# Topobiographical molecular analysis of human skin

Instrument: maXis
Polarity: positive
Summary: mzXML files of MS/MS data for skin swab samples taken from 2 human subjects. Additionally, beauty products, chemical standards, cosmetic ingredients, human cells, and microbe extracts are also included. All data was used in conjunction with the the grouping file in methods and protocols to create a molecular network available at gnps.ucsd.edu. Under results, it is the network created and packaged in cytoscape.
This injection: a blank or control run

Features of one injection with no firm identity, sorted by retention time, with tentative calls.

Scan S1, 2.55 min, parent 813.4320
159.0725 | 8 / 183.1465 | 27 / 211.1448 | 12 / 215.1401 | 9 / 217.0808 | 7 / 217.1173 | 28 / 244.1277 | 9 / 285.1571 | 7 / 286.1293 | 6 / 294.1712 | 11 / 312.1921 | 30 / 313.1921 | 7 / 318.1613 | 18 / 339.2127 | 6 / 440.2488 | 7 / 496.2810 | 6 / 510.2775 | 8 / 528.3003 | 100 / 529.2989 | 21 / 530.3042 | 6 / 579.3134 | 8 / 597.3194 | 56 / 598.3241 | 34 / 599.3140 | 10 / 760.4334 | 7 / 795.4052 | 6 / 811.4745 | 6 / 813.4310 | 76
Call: Ion C36H61N8O13+, likely [M+H]+ of C36H60N8O13; structure open.

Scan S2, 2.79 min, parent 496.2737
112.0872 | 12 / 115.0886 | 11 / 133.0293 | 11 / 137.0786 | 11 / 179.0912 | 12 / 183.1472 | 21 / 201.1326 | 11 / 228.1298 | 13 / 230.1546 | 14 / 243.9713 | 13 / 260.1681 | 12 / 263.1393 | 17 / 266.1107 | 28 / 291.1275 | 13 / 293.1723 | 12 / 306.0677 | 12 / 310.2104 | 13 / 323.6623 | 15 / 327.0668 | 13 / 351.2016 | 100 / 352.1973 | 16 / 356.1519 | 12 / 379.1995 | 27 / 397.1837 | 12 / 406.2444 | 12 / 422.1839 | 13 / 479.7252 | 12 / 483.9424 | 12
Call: Ion C23H38N5O7+, likely [M+H]+ of C23H37N5O7; structure open. This scan alone may not settle the call.
Ranked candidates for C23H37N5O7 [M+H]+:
- CCC(C)C(NC(=O)C1CCCN1C(=O)CNC(=O)C1CCC(=O)N1)C(=O)NC(C(=O)O)C(C)C (in silico): 11%
- CC(C)CC(NC(=O)C1CCCN1C(=O)CNC(=O)C1CCC(=O)N1)C(=O)NC(C(=O)O)C(C)C (in silico): 3%
- not listed: 86%

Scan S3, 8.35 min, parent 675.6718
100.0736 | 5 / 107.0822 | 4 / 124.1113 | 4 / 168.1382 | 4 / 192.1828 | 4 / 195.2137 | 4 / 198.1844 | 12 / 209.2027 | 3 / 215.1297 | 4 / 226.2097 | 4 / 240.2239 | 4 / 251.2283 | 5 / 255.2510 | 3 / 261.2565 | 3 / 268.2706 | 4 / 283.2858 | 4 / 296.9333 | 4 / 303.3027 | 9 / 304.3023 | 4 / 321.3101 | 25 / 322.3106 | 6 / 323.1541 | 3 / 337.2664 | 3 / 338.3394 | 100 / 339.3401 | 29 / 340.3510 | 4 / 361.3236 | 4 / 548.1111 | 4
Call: Ion formula probably C44H87N2O2+. This ion alone may not settle the call.

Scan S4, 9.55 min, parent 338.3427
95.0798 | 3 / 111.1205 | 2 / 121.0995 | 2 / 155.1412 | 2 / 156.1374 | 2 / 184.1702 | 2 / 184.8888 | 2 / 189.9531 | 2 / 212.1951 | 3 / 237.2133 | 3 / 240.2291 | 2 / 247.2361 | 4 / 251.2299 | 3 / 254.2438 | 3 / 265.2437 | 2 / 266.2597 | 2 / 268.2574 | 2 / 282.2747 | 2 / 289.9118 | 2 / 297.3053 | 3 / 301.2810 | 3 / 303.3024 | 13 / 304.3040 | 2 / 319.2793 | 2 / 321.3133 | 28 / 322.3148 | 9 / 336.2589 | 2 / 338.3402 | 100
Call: Precursor loses NH3 to 321.3133, H2O + NH3 to 303.3024. Ion formula probably C22H44NO+.
